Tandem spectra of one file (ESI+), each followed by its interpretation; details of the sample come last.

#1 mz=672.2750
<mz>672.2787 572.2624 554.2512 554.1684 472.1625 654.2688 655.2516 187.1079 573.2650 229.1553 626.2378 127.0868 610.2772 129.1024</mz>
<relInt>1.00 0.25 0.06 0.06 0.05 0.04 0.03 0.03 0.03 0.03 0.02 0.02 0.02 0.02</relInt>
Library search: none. No confident formula. Low-mass fragments fit 129.1024 C6H13N2O+, 127.0868 C6H11N2O+. Observed at 1.8 min.

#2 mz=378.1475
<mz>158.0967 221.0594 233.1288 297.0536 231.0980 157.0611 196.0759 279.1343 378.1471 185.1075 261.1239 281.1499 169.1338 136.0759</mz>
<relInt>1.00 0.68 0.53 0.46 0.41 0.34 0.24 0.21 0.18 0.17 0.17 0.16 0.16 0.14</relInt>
<ann>"C11H12N+" "" "C13H17N2O2+" "" "" "C6H9N2O3+" "" "C14H19N2O4+ (loss of C4H5NS)" "precursor" "C12H13N2+" "C14H17N2O3+" "C14H21N2O4+ (loss of C4H3NS)" "C9H17N2O+" "C8H10NO+"</ann>
Likely formula C18H23N3O4S ([M+H]+, ion C18H24N3O4S+). (p = 0.84). Observed at 1.8 min.
Structure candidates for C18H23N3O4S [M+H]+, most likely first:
CC1NC(C(=O)NC(CC[S+](C)[O-])C(=O)O)Cc2c1[nH]c1ccccc21 (in silico), p=10%
something else, p=90%

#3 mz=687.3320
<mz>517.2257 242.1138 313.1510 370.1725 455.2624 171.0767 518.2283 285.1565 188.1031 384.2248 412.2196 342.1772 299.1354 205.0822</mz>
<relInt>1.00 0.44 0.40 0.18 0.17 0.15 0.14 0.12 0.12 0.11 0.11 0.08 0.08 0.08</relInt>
<ann>"C20H33N6O10+" "C10H16N3O4+" "C13H21N4O5+" "C15H24N5O6+" "C20H35N6O6+" "C7H11N2O3+" "" "" "C7H14N3O3+" "C17H30N5O5+" "C18H30N5O6+" "C14H24N5O5+" "C12H19N4O5+" "C7H13N2O5+"</ann>
Likely formula C28H46N8O12 ([M+H]+, ion C28H47N8O12+). (p = 0.72). Observed at 1.6 min.

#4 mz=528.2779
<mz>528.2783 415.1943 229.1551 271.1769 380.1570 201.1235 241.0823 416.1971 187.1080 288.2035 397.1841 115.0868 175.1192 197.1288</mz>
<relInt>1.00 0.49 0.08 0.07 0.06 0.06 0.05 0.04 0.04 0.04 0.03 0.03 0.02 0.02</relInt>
<ann>"precursor" "C16H27N6O7+" "C11H21N2O3+" "C12H23N4O3+" "C16H22N5O6+" "" "C10H13N2O5+" "" "C8H15N2O3+" "C12H26N5O3+" "C16H25N6O6+" "C5H11N2O+" "C6H15N4O2+" "C10H17N2O2+"</ann>
Likely formula C22H37N7O8 ([M+H]+, ion C22H38N7O8+). (p = 0.77). Observed at 1.8 min.

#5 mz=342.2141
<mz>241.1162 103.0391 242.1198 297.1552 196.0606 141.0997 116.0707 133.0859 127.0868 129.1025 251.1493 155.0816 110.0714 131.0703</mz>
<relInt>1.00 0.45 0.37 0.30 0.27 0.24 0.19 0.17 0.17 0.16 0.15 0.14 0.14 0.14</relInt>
<ann>"" "C4H7O3+" "" "C13H21N4O4+ (loss of C2H7N)" "C9H10NO4+" "" "C5H10NO2+" "" "C6H11N2O+" "C6H13N2O+" "" "C7H11N2O2+" "C5H8N3+" "C6H11O3+"</ann>
Likely formula C15H27N5O4 ([M+H]+, ion C15H28N5O4+). This scan alone may not settle the call. (p = 0.71). Observed at 1.7 min.

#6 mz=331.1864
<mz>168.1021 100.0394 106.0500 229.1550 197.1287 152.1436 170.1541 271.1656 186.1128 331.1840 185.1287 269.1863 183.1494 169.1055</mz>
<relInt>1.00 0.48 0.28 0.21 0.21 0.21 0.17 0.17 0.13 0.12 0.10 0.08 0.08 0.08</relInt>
<ann>"C9H14NO2+" "C4H6NO2+" "C3H8NO3+" "C11H21N2O3+" "C10H17N2O2+" "C10H18N+" "C10H20NO+" "C13H23N2O4+ (loss of C2H4O2)" "C9H16NO3+" "precursor" "C9H17N2O2+" "C14H25N2O3+ (loss of CH2O3)" "C10H19N2O+" ""</ann>
Likely formula C15H26N2O6 ([M+H]+, ion C15H27N2O6+). (p = 0.84). Observed at 1.4 min.

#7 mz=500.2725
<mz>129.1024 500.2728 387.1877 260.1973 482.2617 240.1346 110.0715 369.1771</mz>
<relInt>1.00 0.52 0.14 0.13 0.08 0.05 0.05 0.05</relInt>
<ann>"C6H13N2O+" "precursor" "C16H27N4O7+" "C12H26N3O3+" "C22H36N5O7+ (loss of H2O)" "C11H18N3O3+" "C5H8N3+" "C16H25N4O6+"</ann>
Tentative composition C22H38N5O8+. (p = 0.53). Observed at 1.7 min.

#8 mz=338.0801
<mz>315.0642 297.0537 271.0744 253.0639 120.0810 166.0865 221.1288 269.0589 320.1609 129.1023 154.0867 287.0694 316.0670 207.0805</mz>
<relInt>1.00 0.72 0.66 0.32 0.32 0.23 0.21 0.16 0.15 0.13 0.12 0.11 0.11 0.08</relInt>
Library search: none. No confident formula. Low-mass fragments fit 166.0865 C9H12NO2+, 154.0867 C8H12NO2+, 129.1023 C6H13N2O+, 120.0810 C8H10N+. Often a marker: 120.0810 (phenylalanine immonium); isomers are possible. Observed at 1.5 min.

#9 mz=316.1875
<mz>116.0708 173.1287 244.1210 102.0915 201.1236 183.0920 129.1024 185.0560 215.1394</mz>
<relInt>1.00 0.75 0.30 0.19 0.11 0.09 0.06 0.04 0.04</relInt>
<ann>"C5H10NO2+" "C8H17N2O2+" "C14H16N2O2+•" "C5H12NO+" "" "C12H11N2+" "C6H13N2O+" "C7H9N2O4+" "C10H19N2O3+"</ann>
[M+H]+ of C14H25N3O5; a weak lead is Leu-Ser-Pro, CC(C)CC(N)C(=O)NC(CO)C(=O)N1CCCC1C(=O)O or something close to it. (p = 0.51). Observed at 1.8 min.

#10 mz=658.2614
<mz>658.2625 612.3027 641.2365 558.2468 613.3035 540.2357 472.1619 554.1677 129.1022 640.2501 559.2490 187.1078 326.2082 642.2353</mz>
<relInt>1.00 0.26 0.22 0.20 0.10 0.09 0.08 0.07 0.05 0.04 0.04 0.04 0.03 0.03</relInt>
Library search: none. No confident formula. Mass differences fit H2O to 640.2501. Low-mass fragments fit 129.1022 C6H13N2O+. Observed at 1.6 min.

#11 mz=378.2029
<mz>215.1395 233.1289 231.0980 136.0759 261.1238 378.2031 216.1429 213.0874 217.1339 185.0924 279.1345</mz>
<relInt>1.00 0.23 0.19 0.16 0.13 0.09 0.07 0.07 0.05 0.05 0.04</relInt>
<ann>"C10H19N2O3+" "C13H17N2O2+" "C9H15N2O5+" "C8H10NO+" "C14H17N2O3+" "precursor" "" "C9H13N2O4+" "C13H17N2O+" "C8H13N2O3+" "C14H19N2O4+ (loss of C5H9NO)"</ann>
Likely Tyr-Pro-Val, CC(C)C(NC(=O)C1CCCN1C(=O)C(N)Cc1ccc(O)cc1)C(=O)O or a close isomer (C19H27N3O5, [M+H]+). (p = 0.72). Observed at 1.9 min.
Structure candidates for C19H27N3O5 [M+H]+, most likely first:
Tyr-Pro-Val, CC(C)C(NC(=O)C1CCCN1C(=O)C(N)Cc1ccc(O)cc1)C(=O)O, p=72%
something else, p=28%

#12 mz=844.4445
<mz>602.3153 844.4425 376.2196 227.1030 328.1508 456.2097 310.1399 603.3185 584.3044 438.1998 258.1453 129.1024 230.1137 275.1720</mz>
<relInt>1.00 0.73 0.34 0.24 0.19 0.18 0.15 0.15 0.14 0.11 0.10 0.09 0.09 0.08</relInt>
<ann>"" "precursor" "" "C10H15N2O4+" "C14H22N3O6+" "" "C14H20N3O5+" "" "" "" "C11H20N3O4+" "C6H13N2O+" "C9H16N3O4+" ""</ann>
Tentative composition C36H62N9O14+. (p = 0.68). Observed at 1.9 min.

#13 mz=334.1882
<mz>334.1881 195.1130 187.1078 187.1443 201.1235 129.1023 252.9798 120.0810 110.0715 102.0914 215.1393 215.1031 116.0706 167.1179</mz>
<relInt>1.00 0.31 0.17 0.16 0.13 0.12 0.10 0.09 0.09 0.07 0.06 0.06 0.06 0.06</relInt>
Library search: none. No confident formula. Low-mass fragments fit 167.1179 C9H15N2O+, 129.1023 C6H13N2O+, 120.0810 C8H10N+, 116.0706 C5H10NO2+, 110.0715 C5H8N3+, 102.0914 C5H12NO+. Often a marker: 120.0810 (phenylalanine immonium), 110.0715 (histidine immonium); isomers are possible. Observed at 1.7 min.

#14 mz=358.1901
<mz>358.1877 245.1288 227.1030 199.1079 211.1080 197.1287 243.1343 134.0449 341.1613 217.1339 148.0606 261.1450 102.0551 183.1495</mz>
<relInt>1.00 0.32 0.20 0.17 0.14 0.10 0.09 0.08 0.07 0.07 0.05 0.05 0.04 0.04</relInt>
<ann>"precursor" "C14H17N2O2+" "" "C9H15N2O3+" "C10H15N2O3+" "C10H17N2O2+" "" "" "C18H21N4O3+ (loss of NH3)" "C13H17N2O+" "" "" "C4H8NO2+" "C10H19N2O+"</ann>
Tentative composition C18H24N5O3+. (p = 0.73). Observed at 1.7 min.

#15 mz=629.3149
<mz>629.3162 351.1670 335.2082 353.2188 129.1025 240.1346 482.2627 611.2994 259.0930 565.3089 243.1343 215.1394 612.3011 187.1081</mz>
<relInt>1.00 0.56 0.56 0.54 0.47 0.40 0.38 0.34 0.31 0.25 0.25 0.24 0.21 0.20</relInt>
<ann>"precursor" "C16H23N4O5+" "C17H27N4O3+" "C17H29N4O4+" "C6H13N2O+" "C11H18N3O3+" "" "" "C10H15N2O6+" "" "C11H19N2O4+" "C10H19N2O3+" "" "C8H15N2O3+"</ann>
Likely formula C27H44N6O11 ([M+H]+, ion C27H45N6O11+). (p = 0.80). Observed at 1.7 min.

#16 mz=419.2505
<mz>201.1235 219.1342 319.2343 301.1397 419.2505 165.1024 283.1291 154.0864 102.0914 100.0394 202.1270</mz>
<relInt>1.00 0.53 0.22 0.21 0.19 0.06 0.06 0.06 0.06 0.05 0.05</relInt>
<ann>"" "C9H19N2O4+" "C14H31N4O4+" "C13H21N2O6+" "precursor" "C9H13N2O+" "" "C8H12NO2+" "C5H12NO+" "C4H6NO2+" ""</ann>
[M+H]+ of C18H34N4O7; best candidate, uncertain: bisucaberin B, NCCCCCN(O)C(=O)CCC(=O)NCCCCCN(O)C(=O)CCC(=O)O. Class: Fatty Acyls. (p = 0.58). Observed at 1.7 min.
Structure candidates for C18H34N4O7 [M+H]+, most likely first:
bisucaberin B, NCCCCCN(O)C(=O)CCC(=O)NCCCCCN(O)C(=O)CCC(=O)O, p=58%
something else, p=42%

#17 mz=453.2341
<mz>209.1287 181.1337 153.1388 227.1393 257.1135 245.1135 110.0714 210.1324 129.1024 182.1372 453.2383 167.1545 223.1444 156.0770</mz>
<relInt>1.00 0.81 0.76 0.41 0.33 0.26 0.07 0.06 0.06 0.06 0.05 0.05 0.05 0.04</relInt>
<ann>"C11H17N2O2+" "C10H17N2O+" "C9H17N2+" "C11H19N2O3+" "C11H17N2O5+" "C10H17N2O5+" "C5H8N3+" "" "C6H13N2O+" "" "precursor" "C10H19N2+" "C12H19N2O2+" "C6H10N3O2+"</ann>
Likely formula C21H32N4O7 ([M+H]+, ion C21H33N4O7+). (p = 0.86). Observed at 1.9 min.

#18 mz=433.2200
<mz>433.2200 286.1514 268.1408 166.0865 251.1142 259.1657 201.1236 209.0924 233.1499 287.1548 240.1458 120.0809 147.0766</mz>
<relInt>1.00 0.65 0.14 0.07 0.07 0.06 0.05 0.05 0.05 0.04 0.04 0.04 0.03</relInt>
<ann>"precursor" "C11H20N5O4+" "C11H18N5O3+" "C9H12NO2+" "C11H15N4O3+" "C12H23N2O4+" "" "C10H13N2O3+" "C10H21N2O4+" "" "C10H18N5O2+" "C8H10N+" "C5H11N2O3+"</ann>
Likely formula C20H28N6O5 ([M+H]+, ion C20H29N6O5+). Class: Polypeptides. (p = 0.86). Observed at 2.0 min.

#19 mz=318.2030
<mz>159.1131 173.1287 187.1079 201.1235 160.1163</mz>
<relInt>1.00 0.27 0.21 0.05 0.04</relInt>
<ann>"C7H15N2O2+" "C8H17N2O2+" "C8H15N2O3+" "" ""</ann>
Likely formula C14H27N3O5 ([M+H]+, ion C14H28N3O5+). Class: Carboxylic acids and derivatives. (p = 1.00). Observed at 1.9 min.
Structure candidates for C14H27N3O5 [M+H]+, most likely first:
Ser-Val-Leu, CC(C)CC(NC(=O)C(NC(=O)C(N)CO)C(C)C)C(=O)O, p=25%
Ser-Val-Ile, CCC(C)C(NC(=O)C(NC(=O)C(N)CO)C(C)C)C(=O)O, p=12%
something else, p=63%

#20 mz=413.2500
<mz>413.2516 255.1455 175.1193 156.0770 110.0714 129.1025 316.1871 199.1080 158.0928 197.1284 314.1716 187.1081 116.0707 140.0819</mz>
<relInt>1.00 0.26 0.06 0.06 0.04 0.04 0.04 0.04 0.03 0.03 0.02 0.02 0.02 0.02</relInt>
<ann>"precursor" "C11H19N4O3+" "C6H15N4O2+" "C6H10N3O2+" "C5H8N3+" "C6H13N2O+" "C14H26N3O5+ (loss of C4H7N3)" "C9H15N2O3+" "C6H12N3O2+" "C10H17N2O2+" "C14H24N3O5+ (loss of C4H9N3)" "C8H15N2O3+" "C5H10NO2+" "C6H10N3O+"</ann>
Tentative composition C18H33N6O5+. This scan alone may not settle the call. (p = 0.60). Observed at 1.6 min.

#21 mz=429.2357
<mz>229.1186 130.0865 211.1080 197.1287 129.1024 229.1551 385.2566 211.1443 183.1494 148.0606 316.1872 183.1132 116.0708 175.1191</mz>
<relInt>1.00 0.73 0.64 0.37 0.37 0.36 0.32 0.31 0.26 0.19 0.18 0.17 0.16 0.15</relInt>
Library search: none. Ranked ion formulas (unconfirmed): C19H33N4O7+, score 0.14. Low-mass fragments fit 148.0606 C5H10NO4+, 130.0865 C6H12NO2+, 129.1024 C6H13N2O+, 116.0708 C5H10NO2+. Observed at 1.7 min.

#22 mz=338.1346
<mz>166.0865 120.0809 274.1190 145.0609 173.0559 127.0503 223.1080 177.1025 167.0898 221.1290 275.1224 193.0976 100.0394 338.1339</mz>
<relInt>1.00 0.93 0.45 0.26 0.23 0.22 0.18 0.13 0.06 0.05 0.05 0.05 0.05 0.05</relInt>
<ann>"C9H12NO2+" "C8H10N+" "C14H16N3O3+ (loss of CH2O2 + H2O)" "C5H9N2O3+" "C6H9N2O4+" "C5H7N2O2+" "C11H15N2O3+" "C10H13N2O+" "" "C12H17N2O2+" "" "C10H13N2O2+" "C4H6NO2+" "precursor"</ann>
[M+H]+ of C15H19N3O6; a weak lead is Asp-Gly-Phe, NC(CC(=O)O)C(=O)NCC(=O)NC(Cc1ccccc1)C(=O)O or something close to it. (p = 0.63). Observed at 1.4 min.
Structure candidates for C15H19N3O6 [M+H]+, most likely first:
Asp-Gly-Phe, NC(CC(=O)O)C(=O)NCC(=O)NC(Cc1ccccc1)C(=O)O, p=63%
something else, p=37%

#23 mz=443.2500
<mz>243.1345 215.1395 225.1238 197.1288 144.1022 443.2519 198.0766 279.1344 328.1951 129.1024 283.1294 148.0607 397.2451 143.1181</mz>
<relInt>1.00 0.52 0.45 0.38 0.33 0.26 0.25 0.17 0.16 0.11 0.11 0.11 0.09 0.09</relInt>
<ann>"C11H19N2O4+" "C10H19N2O3+" "C11H17N2O3+" "C10H17N2O2+" "C7H14NO2+" "precursor" "C9H12NO4+" "C14H19N2O4+" "" "C6H13N2O+" "C13H19N2O5+" "C5H10NO4+" "C19H33N4O5+ (loss of CH2O2)" "C7H15N2O+"</ann>
Tentative composition C20H35N4O7+. (p = 0.82). Observed at 1.9 min.

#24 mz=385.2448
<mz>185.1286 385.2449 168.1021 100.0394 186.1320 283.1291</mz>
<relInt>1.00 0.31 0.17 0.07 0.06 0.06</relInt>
<ann>"C9H17N2O2+" "precursor" "C9H14NO2+" "C4H6NO2+" "" "C13H19N2O5+"</ann>
Likely formula C18H32N4O5 ([M+H]+, ion C18H33N4O5+). (p = 0.81). Observed at 1.7 min.

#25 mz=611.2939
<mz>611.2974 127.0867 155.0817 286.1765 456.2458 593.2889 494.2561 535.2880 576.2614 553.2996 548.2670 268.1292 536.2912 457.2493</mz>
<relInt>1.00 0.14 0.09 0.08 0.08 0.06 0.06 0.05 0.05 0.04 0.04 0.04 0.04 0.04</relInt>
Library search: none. Ranked ion formulas (unconfirmed): C29H47N4O6S2+, score 0.18. Low-mass fragments fit 155.0817 C7H11N2O2+, 127.0867 C6H11N2O+. Observed at 1.7 min.

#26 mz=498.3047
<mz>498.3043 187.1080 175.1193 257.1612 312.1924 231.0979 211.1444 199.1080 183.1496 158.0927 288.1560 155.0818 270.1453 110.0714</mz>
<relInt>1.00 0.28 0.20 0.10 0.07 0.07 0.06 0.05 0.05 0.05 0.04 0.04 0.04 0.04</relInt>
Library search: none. No confident formula. Low-mass fragments fit 158.0927 C6H12N3O2+, 155.0818 C7H11N2O2+, 110.0714 C5H8N3+. Observed at 1.9 min.

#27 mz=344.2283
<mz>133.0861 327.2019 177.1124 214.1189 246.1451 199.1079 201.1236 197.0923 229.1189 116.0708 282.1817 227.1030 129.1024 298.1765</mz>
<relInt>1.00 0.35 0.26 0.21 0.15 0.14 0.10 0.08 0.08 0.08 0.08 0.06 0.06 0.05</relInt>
<ann>"C6H13O3+ from *CCOCCOCCO" "C14H31O8+ (loss of NH3)" "C8H17O4+ from *CCOCCOCCOCCO" "" "" "" "" "" "" "" "" "" "" ""</ann>
[M+NH4]+ of C14H30O8, probably heptaethylene glycol, OCCOCCOCCOCCOCCOCCOCCO. (p = 0.76). Observed at 2.0 min.
Structure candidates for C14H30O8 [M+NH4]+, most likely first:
heptaethylene glycol, OCCOCCOCCOCCOCCOCCOCCO, p=76%
something else, p=24%

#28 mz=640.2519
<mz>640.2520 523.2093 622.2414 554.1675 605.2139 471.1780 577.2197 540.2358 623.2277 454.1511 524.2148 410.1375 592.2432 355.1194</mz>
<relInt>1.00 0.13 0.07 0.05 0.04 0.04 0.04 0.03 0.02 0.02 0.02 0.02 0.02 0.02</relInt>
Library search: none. Ranked ion formulas (unconfirmed): C33H42N3O6S2+, score 0.13. Mass differences fit H2O to 622.2414, H2O + NH3 to 605.2139. Observed at 1.8 min.

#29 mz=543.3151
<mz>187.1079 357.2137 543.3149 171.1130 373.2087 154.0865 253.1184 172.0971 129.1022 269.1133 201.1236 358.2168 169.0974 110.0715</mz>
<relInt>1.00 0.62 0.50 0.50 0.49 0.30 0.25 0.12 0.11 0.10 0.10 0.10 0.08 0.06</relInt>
<ann>"C8H15N2O3+" "C16H29N4O5+" "precursor" "C8H15N2O2+" "C16H29N4O6+" "C8H12NO2+" "C12H17N2O4+" "C8H14NO3+" "C6H13N2O+" "C12H17N2O5+" "" "" "C8H13N2O2+" "C5H8N3+"</ann>
Tentative composition C24H43N6O8+. Another ion of the same compound would help confirm this. (p = 0.73). Observed at 1.9 min.

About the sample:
Source: Streptomyces sp. CF124
Acquired on: Q Exactive
Strain: Streptomyces sp. CF124
Medium: R2A
Material: culture supernatant
Extract: methanol-water (1:1)
Method: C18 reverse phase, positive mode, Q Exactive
Title: Populus trees 153 microbial isolates
